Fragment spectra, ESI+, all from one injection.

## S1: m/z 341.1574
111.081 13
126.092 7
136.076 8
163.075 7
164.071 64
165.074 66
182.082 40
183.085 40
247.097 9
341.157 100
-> Tentative composition C15H26NaO7+. This ion alone may not settle the call. tR 3.1 min.

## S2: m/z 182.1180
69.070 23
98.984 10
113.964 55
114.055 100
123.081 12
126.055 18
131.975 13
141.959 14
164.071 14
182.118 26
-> C10H16NO2+; most likely C10H15NO2 as [M+H]+. No structure assigned. tR 3.1 min.
Peak assignments: 182.118 C10H16NO2+ precursor | 126.055 C6H8NO2+ (loss of C4H8) | 123.081 C8H11O+ (loss of C2H5NO) | 114.055 C5H8NO2+ (loss of C5H8) | 69.070 C5H9+ (loss of C5H7NO2)

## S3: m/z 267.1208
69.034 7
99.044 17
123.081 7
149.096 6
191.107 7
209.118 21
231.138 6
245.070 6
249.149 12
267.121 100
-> C12H20NaO5+; most likely C12H20O5 as [M+Na]+. No structure assigned. tR 3.1 min.
Peak assignments: 267.121 C12H20NaO5+ precursor | 209.118 C12H17O3+ (loss of H3NaO2) | 191.107 C12H15O2+ (loss of H5NaO3) | 149.096 C10H13O+ (loss of C2H7NaO4) | 123.081 C8H11O+ (loss of C4H9NaO4) | 99.044 C5H7O2+ (loss of C7H13NaO3) | 69.034 C4H5O+ (loss of C8H15NaO4)

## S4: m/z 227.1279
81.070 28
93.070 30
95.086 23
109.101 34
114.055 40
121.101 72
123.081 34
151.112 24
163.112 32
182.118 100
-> C12H19O4+; most likely C12H18O4 as [M+H]+. No structure assigned. tR 3.2 min.
Peak assignments: 163.112 C11H15O+ (loss of CH2O2 + H2O) | 151.112 C10H15O+ (loss of C2H4O3) | 123.081 C8H11O+ (loss of C4H8O3) | 121.101 C9H13+ (loss of C3H6O4) | 109.101 C8H13+ (loss of C4H6O4) | 95.086 C7H11+ (loss of C5H8O4) | 93.070 C7H9+ (loss of C5H10O4) | 81.070 C6H9+ (loss of C6H10O4)

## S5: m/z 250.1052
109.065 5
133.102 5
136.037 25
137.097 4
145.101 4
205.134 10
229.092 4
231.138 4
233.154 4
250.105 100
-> Tentative composition C11H17NNaO4+. tR 3.1 min.
Peak assignments: 250.105 C11H17NNaO4+ precursor | 137.097 C9H13O+ (loss of C2H4NNaO3) | 136.037 C5H7NNaO2+ (loss of C6H10O2) | 133.102 C10H13+ (loss of CH4NNaO4) | 109.065 C7H9O+ (loss of C4H8NNaO3)

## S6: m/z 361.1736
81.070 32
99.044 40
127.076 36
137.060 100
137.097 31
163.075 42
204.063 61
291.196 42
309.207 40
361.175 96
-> Tentative composition C17H26N2NaO5+. This ion alone may not settle the call. tR 3.1 min.
Peak assignments: 361.175 C17H26N2NaO5+ precursor | 204.063 C9H11NNaO3+ (loss of C8H15NO2) | 163.075 C10H11O2+ (loss of C7H15N2NaO3) | 137.097 C9H13O+ | 137.060 C8H9O2+ | 127.076 C7H11O2+ | 99.044 C5H7O2+ | 81.070 C6H9+

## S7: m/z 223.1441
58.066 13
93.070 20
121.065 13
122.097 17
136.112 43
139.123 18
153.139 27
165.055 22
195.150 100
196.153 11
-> Tentative composition C12H19N2O2+. A better scan would help confirm this. tR 3.1 min.
Peak assignments: 195.150 C11H19N2O+ (loss of CO) | 153.139 C9H17N2+ (loss of C3H2O2) | 139.123 C8H15N2+ (loss of C4H4O2) | 136.112 C9H14N+ (loss of C3H5NO2) | 122.097 C8H12N+ (loss of C4H7NO2) | 121.065 C8H9O+ (loss of C4H10N2O) | 93.070 C7H9+ (loss of C5H10N2O2) | 58.066 C3H8N+ (loss of C9H11NO2)

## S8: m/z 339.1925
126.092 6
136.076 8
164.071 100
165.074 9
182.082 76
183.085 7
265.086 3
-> Low-mass fragments fit 136.076 C8H10NO+, 126.092 C7H12NO+. Formula candidates: C17H27N2O5+ (80% of fragment height). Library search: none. tR 3.1 min.

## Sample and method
Source: Homo sapiens
MS platform: Q Exactive
Study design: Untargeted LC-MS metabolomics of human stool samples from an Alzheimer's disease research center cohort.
Material: stool
Project: U19 Stanford ADRC Samples
Keywords: metabolomics, stool samples
